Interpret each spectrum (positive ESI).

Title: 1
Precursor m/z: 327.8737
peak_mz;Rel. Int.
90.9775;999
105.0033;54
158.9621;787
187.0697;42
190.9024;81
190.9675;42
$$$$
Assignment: Likely inorganic or metal-containing ion. Retention 596 s.

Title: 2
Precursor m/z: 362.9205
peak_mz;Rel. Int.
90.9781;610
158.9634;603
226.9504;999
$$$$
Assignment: Likely inorganic or metal-containing ion. Retention 613 s.

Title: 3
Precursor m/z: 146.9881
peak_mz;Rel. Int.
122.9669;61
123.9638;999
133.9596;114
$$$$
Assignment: Likely inorganic or metal-containing ion. Retention 597 s.

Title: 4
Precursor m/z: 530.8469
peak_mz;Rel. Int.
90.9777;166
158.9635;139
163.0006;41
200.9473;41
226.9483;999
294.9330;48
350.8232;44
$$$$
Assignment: Likely inorganic or metal-containing ion. Retention 587 s.

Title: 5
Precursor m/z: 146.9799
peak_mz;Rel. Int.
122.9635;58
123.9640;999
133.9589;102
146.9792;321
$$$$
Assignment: Likely inorganic or metal-containing ion. Retention 602 s.

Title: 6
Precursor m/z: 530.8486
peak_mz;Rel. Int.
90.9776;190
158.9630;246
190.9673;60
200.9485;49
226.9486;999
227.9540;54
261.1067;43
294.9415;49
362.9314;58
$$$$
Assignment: Likely inorganic or metal-containing ion. Retention 618 s.

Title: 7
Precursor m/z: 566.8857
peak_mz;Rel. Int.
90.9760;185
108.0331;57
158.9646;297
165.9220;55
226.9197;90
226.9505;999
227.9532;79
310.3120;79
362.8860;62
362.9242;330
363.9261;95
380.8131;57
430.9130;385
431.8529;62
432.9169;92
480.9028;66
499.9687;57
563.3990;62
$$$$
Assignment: Likely inorganic or metal-containing ion. Retention 595 s.

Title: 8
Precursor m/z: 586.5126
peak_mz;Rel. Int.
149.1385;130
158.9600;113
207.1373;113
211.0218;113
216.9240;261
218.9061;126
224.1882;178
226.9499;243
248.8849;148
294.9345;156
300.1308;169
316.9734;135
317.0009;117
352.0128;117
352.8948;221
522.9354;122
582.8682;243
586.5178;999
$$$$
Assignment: Tentative composition C36H69NNaO3+. Another ion of the same compound would help confirm this. Much of the strong signal is not assigned to this ion. Retention 587 s.

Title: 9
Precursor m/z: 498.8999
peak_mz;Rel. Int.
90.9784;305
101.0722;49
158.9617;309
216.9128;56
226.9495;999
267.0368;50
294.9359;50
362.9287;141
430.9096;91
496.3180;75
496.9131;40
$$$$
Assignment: Likely inorganic or metal-containing ion. Retention 591 s.

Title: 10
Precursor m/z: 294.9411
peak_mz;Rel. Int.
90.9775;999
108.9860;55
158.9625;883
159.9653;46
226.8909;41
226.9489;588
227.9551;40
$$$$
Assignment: Likely salt cluster ion: C4O4F6Na3+. Retention 620 s.

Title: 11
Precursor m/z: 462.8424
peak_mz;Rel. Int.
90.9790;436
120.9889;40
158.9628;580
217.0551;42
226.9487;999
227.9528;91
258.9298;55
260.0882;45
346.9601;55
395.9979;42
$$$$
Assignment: Likely inorganic or metal-containing ion. Retention 606 s.

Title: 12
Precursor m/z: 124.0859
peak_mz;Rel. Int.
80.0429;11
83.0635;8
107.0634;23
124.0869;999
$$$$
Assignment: Tentative composition C6H10N3+. This scan alone may not settle the call. Retention 600 s.

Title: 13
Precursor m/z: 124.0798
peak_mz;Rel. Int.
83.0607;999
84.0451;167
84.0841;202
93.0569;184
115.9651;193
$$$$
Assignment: No confident match or formula. Retention 611 s.

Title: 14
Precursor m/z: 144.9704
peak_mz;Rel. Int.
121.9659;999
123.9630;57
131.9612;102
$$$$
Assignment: Likely inorganic or metal-containing ion. Retention 596 s.

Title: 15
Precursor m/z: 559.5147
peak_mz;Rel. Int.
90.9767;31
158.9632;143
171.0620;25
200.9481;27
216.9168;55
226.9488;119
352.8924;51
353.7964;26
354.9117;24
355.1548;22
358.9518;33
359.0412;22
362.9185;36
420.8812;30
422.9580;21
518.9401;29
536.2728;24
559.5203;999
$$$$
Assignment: Tentative composition C34H68N2NaO2+. Another ion of the same compound would help confirm this. Retention 618 s.

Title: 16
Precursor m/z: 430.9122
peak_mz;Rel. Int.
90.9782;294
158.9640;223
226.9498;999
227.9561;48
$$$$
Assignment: Likely inorganic or metal-containing ion. Retention 588 s.

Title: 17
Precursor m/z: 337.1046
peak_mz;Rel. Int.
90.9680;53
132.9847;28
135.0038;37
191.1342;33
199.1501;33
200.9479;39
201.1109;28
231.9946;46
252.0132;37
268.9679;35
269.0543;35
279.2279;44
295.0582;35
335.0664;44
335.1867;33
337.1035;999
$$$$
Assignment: Tentative composition C18H18NaO5+. This scan alone may not settle the call. Retention 598 s.

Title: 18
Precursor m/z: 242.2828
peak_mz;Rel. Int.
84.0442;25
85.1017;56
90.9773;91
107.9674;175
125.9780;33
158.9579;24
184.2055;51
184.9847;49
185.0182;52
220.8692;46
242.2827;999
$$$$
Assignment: The ion is C16H36N+. This scan alone may not settle the call. Retention 611 s.

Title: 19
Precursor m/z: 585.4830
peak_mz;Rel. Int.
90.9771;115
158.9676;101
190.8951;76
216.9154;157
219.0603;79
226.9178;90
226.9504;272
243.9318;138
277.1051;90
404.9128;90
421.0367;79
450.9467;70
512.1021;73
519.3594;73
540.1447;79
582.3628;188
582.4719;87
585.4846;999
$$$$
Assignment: Tentative composition C36H66NaO4+. This scan alone may not settle the call. Retention 604 s.

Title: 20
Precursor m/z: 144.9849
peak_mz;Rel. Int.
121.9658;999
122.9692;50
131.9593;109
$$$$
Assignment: Tentative composition C5H2N2NaS+. Much of the strong signal is not assigned to this ion. Retention 598 s.

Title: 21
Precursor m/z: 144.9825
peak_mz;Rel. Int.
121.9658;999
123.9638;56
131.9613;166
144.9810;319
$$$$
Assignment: Likely inorganic or metal-containing ion. Retention 594 s.

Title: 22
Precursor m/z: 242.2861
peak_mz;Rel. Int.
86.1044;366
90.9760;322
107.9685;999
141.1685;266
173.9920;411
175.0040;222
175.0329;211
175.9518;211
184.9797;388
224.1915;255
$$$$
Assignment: Tentative composition C16H36N+. This scan alone may not settle the call. Retention 620 s.

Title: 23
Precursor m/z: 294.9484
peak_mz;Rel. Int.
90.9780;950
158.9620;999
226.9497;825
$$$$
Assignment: Likely inorganic or metal-containing ion. Retention 608 s.

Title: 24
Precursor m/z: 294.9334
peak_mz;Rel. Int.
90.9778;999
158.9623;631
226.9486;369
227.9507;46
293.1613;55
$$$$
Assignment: Likely inorganic or metal-containing ion. Retention 598 s.

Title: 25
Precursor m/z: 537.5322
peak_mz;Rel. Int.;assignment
132.9889;48;
200.9542;100;
226.9473;108;
236.0304;58;
281.2932;265;C18H37N2+
282.2355;48;
282.2775;860;C18H36NO+
283.2867;108;
299.3016;454;
310.3107;48;C20H40NO+
320.8557;51;
336.7856;50;
336.9118;60;
404.9188;76;
475.0071;51;
520.9249;64;
522.7632;48;
537.5322;999;C34H69N2O2+ precursor
$$$$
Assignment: Likely formula C34H68N2O2 ([M+H]+, ion C34H69N2O2+). This scan alone may not settle the call. Retention 621 s.
Chance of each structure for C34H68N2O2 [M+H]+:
- 0.31 N-[2-(hexadecanoylamino)ethyl]hexadecanamide, CCCCCCCCCCCCCCCC(=O)NCCNC(=O)CCCCCCCCCCCCCCC
- 0.04 2-hexyl-N-[2-(2-hexyldecanoylamino)ethyl]decanamide, CCCCCCCCC(CCCCCC)C(=O)NCCNC(=O)C(CCCCCC)CCCCCCCC
- 0.65 not listed

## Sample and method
Sample origin: Homo sapiens
Mass spectrometer: impact
Preparation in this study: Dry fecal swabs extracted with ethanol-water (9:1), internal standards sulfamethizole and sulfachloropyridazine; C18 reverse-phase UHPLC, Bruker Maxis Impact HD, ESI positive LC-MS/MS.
Time: day 0
Extract: ethanol-water (9:1)
Method: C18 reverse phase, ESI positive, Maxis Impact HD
Clinical group: healthy
Material: feces
Project: Malawi Legume Study
